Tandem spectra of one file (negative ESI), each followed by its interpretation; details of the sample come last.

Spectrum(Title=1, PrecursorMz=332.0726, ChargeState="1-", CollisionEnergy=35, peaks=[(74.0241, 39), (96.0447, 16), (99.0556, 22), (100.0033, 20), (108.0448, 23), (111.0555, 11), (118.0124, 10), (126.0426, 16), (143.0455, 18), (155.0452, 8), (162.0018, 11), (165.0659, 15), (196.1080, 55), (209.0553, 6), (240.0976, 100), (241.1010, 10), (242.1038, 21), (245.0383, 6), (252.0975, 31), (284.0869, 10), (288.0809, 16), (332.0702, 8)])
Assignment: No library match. No confident formula. Losses from the precursor: CO2 to 288.0809. RT = 5.3 min

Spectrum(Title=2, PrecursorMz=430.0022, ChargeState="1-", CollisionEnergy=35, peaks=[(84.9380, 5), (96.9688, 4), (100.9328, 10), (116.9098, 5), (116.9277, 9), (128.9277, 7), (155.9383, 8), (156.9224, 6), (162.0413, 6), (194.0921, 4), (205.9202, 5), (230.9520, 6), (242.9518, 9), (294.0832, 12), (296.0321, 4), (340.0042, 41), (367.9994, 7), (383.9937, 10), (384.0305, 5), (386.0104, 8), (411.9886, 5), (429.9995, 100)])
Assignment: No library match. No confident formula. Losses from the precursor: H2O to 411.9886, CO2 to 386.0104, CH2O2 to 383.9937. RT = 5.4 min

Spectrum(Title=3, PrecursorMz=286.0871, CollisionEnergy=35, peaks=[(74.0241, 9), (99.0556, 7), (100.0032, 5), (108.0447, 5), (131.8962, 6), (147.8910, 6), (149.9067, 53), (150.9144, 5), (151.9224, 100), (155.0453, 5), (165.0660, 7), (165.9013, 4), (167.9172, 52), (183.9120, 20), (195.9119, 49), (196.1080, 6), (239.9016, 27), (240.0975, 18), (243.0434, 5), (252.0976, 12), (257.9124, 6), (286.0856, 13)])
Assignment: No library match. No confident formula. The spectrum may be mixed. RT = 5.4 min

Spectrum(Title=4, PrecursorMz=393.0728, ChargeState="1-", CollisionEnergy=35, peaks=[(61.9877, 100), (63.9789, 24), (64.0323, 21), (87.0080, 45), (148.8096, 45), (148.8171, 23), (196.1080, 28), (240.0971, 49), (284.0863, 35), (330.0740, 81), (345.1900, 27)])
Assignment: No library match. Candidate ion formulas, none certain: C12H17N4O9S-, score 0.61. RT = 5.4 min

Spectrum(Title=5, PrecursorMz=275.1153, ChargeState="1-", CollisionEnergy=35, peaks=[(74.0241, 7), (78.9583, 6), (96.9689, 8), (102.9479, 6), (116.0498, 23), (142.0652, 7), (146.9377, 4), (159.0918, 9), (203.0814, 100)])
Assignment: Ion C13H15N4O3-, likely [M-H]- of C13H16N4O3; structure open. Likely class: Carboxylic acids and derivatives. RT = 5.6 min.
Structure candidates for C13H16N4O3 [M-H]-, most likely first: NNCC(=O)NC(Cc1c[nH]c2ccccc12)C(=O)O (in silico): 0.13; other: 0.87

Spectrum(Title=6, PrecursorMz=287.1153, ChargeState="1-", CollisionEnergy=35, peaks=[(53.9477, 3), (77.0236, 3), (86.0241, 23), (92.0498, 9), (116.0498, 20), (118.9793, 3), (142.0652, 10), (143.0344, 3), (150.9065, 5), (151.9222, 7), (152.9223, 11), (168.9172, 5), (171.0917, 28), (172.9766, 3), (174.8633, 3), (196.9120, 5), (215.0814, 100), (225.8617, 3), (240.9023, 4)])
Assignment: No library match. Candidate ion formulas, none certain: C14H15N4O3-, score 0.93. If right, neutral C14H16N4O3, [M-H]-. RT = 5.6 min

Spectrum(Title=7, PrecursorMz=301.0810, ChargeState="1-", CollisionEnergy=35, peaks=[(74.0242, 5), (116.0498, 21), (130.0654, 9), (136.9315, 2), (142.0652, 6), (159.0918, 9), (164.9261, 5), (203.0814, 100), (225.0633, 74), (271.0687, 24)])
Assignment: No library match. Candidate ion formulas, none certain: C13H12F3N2O3-, score 0.45. Losses from the precursor: CH2O to 271.0687. RT = 5.8 min

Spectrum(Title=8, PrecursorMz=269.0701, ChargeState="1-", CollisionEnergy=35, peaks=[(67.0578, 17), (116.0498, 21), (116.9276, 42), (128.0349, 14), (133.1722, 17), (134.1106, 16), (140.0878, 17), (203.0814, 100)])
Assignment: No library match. No confident formula. RT = 5.9 min

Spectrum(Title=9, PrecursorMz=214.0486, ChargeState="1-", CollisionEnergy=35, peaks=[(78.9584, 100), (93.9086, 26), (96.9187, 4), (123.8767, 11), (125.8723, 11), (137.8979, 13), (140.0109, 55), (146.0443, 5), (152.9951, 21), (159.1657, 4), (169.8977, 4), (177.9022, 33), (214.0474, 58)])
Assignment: The ion is C5H13NO6P-. A better scan would help confirm this. RT = 6.0 min

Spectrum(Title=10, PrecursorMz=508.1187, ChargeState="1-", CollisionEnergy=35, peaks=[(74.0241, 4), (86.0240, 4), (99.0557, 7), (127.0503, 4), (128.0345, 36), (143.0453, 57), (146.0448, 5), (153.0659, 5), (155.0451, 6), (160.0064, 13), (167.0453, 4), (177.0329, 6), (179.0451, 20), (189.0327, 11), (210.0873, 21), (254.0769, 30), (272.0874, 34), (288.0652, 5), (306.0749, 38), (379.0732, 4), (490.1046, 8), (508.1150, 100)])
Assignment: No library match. Candidate ion formulas, none certain: C25H22N3O7S-, score 0.12. Losses from the precursor: H2O to 490.1046. RT = 6.0 min

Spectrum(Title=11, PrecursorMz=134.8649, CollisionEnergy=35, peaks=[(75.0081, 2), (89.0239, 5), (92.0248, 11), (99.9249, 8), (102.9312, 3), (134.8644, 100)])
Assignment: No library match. No confident formula. The spectrum may be mixed. RT = 6.1 min

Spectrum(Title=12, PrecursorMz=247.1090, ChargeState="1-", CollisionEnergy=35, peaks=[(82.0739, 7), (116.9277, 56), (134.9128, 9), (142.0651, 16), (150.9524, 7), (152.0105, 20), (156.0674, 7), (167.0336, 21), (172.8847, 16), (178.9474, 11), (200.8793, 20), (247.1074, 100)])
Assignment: Tentative composition C13H15N2O3-. This ion alone may not settle the call. Much of the strong signal is not assigned to this ion. RT = 7.1 min

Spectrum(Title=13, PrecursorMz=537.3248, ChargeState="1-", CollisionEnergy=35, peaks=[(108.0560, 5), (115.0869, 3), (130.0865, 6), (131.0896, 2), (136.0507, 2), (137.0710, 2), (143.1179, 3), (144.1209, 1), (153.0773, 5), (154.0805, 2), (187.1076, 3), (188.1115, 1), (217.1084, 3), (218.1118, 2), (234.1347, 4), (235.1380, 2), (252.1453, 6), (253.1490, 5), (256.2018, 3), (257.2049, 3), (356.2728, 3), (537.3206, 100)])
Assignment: Ion C25H42N7O6-, likely [M-H]- of C25H43N7O6; structure open. Likely class: Polypeptides. The selected precursor is its M+1 isotope peak. RT = 7.4 min

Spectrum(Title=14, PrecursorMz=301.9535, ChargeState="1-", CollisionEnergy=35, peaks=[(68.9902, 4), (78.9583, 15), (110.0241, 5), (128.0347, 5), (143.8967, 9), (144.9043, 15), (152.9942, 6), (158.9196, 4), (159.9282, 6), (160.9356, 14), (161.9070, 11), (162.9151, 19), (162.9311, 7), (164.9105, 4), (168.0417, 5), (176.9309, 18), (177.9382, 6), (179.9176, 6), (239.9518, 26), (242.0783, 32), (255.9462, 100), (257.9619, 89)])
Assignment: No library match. No confident formula. Losses from the precursor: CO2 to 257.9619, CH2O2 to 255.9462. RT = 7.9 min

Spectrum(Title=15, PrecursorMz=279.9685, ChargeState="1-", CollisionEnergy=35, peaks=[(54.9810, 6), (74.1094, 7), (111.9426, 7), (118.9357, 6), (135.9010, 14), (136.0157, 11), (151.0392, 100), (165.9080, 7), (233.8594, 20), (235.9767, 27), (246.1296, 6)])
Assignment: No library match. Candidate ion formulas, none certain: C8H7ClNO6S-, score 0.18. Losses from the precursor: CO2 to 235.9767. RT = 8.2 min

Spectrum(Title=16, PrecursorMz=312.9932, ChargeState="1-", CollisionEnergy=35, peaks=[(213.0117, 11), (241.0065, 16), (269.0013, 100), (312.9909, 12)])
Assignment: Ion C14H5N2O5S-, likely [M-H]- of C14H6N2O5S; structure open. RT = 8.2 min

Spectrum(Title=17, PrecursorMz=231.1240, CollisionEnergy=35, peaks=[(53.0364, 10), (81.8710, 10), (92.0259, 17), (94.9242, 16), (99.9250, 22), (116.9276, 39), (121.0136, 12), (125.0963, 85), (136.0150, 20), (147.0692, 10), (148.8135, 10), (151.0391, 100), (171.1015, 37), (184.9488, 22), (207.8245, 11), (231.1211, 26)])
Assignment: Fragment formulas: 151.0391 C8H7O3-, 125.0963 C8H13O-. Tentative composition C11H19O5-. RT = 8.5 min

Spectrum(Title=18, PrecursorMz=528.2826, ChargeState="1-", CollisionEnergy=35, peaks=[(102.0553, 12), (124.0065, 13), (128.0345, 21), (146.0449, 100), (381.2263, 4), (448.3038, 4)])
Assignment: Tentative composition C26H42NO10-. RT = 8.7 min

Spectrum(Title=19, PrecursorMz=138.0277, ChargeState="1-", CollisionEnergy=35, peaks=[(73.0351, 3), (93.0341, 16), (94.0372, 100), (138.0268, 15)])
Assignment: The ion is C7H5O3-. The selected precursor is its M+1 isotope peak. RT = 8.8 min

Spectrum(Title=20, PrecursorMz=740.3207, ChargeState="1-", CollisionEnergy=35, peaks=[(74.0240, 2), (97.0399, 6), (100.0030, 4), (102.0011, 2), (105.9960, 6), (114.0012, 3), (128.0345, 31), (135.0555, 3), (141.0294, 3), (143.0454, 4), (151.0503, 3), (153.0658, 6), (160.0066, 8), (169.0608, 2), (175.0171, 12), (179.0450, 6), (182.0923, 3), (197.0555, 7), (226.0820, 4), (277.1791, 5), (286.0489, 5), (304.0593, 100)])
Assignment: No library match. No confident formula. RT = 8.9 min

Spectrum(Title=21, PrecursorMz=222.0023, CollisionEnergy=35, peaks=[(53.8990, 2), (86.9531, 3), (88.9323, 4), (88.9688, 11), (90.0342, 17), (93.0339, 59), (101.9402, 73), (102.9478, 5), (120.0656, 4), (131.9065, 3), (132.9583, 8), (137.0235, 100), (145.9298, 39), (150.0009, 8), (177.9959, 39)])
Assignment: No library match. No confident formula. The spectrum may be mixed. RT = 9.0 min

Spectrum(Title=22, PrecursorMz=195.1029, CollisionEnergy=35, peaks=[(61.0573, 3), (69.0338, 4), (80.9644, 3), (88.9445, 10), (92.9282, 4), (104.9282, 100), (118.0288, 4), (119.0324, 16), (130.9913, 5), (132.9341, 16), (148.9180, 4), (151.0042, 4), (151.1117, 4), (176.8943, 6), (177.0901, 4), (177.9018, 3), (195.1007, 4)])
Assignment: Tentative composition C11H15O3-. Much of the strong signal is not assigned to this ion. The spectrum may be mixed. RT = 9.5 min

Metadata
Sample origin: Homo sapiens
Mass spectrometer: Thermo Fusion Tribrid Orbitrap
Treatment: none (non-IBD control)
Clinical group: non-IBD control
Material: colon biopsy
Sample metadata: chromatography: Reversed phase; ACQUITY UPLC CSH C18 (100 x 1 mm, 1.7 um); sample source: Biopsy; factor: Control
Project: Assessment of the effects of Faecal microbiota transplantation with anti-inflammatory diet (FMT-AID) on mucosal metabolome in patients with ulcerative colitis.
